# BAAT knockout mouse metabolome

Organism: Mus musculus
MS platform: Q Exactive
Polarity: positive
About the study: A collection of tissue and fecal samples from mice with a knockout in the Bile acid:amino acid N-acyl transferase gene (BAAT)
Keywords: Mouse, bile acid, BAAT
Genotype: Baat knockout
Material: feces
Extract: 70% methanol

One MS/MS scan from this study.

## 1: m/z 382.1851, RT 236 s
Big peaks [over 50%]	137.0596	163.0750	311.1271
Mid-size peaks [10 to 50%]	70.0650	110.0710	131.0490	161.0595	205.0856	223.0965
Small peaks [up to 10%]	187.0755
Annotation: Tentative composition C19H28NO7+.
Assigned peaks: 131.0490 C9H7O+ | 137.0596 C8H9O2+ | 161.0595 C10H9O2+ | 163.0750 C10H11O2+ | 187.0755 C12H11O2+ | 205.0856 C12H13O3+ | 223.0965 C12H15O4+ | 311.1271 C19H19O4+ (H9NO3 lost)
